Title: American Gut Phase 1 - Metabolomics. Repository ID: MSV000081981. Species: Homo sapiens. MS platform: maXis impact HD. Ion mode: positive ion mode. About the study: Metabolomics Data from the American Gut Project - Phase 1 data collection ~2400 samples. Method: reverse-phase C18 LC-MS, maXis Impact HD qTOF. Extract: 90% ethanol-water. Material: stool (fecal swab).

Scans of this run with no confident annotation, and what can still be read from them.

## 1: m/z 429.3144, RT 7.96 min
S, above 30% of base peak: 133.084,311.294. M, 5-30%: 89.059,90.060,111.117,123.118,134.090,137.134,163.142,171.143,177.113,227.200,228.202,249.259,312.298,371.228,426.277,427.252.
Fragments with one fitting formula: 111.117 C8H15+, 89.059 C4H9O2+. Commonly read as 89.059 (polyethylene glycol unit), though other structures fit.

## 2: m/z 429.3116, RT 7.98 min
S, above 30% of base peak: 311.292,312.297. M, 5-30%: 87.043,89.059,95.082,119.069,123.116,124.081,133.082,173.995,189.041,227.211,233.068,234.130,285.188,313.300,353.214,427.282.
Tentative composition C26H41N2O3+. This scan alone may not settle the call.

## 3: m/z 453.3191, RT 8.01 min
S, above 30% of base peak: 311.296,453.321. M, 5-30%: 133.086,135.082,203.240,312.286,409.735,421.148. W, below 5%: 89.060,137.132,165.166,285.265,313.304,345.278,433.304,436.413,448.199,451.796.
Fragments with one fitting formula: 137.132 C10H17+, 133.086 C6H13O3+, 89.060 C4H9O2+. Commonly read as 133.086 (polyethylene glycol unit), though other structures fit.

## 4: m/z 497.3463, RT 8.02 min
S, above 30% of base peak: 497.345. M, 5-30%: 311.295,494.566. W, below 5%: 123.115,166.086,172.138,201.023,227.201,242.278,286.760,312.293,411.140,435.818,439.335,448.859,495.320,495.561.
Tentative composition C28H49O7+. This scan alone may not settle the call.

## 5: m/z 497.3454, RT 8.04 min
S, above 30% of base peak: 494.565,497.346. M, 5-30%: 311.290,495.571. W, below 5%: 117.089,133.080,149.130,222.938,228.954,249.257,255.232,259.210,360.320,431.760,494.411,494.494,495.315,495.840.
Tentative composition C28H49O7+. This scan alone may not settle the call.

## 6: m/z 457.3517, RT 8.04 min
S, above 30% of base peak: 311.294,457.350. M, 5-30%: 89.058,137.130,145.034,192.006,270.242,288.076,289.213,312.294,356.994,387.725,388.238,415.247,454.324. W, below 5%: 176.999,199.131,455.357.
Losses from the precursor: C6H10O4 to 311.294. Tentative composition C26H49O6+. This scan alone may not settle the call. (p = 0.88)

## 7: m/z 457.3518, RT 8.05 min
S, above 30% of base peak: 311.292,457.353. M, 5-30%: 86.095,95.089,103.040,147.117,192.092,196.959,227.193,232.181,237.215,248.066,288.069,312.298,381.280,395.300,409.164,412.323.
Losses from the precursor: C6H10O4 to 311.292. Tentative composition C26H49O6+. This scan alone may not settle the call. (p = 0.85)

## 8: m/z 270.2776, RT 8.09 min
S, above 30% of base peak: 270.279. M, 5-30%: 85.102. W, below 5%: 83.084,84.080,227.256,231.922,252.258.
Tentative composition C17H36NO+. This scan alone may not settle the call.

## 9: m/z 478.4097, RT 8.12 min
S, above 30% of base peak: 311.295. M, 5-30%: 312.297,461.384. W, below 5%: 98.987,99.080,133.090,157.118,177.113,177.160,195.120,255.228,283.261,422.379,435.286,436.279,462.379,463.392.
The ion is C26H56NO6+. Much of the strong signal is not assigned to this ion.

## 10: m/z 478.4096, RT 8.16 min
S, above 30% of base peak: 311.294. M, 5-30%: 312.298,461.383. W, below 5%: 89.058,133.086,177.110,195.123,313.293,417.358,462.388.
The ion is C26H56NO6+. Much of the strong signal is not assigned to this ion.

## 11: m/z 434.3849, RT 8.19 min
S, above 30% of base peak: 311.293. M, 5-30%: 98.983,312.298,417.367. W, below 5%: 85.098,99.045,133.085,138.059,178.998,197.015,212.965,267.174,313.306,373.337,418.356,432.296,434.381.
The ion is C24H52NO5+. Much of the strong signal is not assigned to this ion.

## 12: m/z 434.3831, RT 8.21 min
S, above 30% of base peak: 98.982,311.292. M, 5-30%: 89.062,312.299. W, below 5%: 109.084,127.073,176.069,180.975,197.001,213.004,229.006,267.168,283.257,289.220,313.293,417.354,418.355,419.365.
The ion is C24H52NO5+. Much of the strong signal is not assigned to this ion.

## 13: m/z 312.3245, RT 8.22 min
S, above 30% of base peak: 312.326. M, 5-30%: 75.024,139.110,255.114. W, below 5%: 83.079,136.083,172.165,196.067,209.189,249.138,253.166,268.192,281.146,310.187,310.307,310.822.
Tentative composition C20H42NO+. This scan alone may not settle the call.

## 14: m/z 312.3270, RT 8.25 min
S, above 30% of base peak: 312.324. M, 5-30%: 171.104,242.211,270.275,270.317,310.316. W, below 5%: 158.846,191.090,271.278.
Tentative composition C20H42NO+. This scan alone may not settle the call.

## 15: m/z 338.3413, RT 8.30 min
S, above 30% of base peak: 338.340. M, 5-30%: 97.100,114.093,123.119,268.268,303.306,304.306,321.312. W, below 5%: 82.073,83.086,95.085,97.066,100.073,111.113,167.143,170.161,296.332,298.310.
Losses from the precursor: NH3 to 321.312. Likely the lipid FA 22:1 amide (C22H43NO, [M+H]+).

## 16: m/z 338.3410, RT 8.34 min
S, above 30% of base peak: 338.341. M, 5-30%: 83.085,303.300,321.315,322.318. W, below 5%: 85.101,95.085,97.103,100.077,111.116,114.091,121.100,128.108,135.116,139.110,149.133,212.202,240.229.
Likely the lipid FA 22:1 amide (C22H43NO, [M+H]+). (p = 0.77)

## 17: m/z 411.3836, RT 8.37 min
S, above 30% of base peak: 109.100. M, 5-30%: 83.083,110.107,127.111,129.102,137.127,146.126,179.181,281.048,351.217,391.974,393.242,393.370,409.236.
Losses from the precursor: H2O to 393.370. Fragments with one fitting formula: 127.111 C8H15O+, 109.100 C8H13+. Tentative formulas, best first: C26H51O3+ (39% of fragment height). Top candidate: [M+H]+ of C26H50O3.

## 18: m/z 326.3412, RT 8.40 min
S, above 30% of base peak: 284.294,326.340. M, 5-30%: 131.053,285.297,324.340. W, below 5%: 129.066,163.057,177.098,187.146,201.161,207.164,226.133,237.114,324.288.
Tentative composition C21H44NO+.

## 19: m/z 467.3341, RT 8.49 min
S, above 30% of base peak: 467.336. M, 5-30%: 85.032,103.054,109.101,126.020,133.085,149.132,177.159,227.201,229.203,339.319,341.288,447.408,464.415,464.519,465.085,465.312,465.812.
Fragments with one fitting formula: 149.132 C11H17+, 109.101 C8H13+, 103.054 C8H7+.

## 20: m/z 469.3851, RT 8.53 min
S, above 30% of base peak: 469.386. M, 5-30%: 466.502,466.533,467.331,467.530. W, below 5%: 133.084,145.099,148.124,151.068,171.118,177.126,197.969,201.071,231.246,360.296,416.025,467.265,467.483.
Tentative composition C26H54NaO5+. Another ion of the same compound would help confirm this.

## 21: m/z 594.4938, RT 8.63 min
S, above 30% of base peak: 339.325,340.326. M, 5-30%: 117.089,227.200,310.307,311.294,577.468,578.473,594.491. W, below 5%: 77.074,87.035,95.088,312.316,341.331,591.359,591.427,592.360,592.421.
C32H68NO8+; most likely C32H64O8 as [M+NH4]+. No structure assigned. Much of the strong signal is not assigned to this ion.

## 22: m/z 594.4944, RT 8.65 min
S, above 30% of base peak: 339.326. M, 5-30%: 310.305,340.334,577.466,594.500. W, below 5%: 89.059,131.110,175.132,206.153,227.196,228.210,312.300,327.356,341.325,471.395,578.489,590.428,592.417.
Losses from the precursor: NH3 to 577.466. C32H68NO8+; most likely C32H64O8 as [M+NH4]+. No structure assigned. Much of the strong signal is not assigned to this ion.

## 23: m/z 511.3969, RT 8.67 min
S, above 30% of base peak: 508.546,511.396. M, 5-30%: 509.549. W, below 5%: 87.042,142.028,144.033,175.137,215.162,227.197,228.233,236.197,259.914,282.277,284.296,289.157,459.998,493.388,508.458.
Tentative composition C28H56NaO6+. This scan alone may not settle the call.

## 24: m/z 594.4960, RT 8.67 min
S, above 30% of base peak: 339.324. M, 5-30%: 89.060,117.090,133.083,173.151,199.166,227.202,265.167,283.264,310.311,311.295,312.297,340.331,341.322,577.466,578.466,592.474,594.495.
Losses from the precursor: NH3 to 577.466. C32H68NO8+; most likely C32H64O8 as [M+NH4]+. No structure assigned.

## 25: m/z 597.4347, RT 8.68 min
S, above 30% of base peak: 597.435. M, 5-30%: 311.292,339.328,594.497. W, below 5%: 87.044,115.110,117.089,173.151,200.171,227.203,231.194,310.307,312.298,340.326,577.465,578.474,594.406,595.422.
Fragments with one fitting formula: 87.044 C4H7O2+.
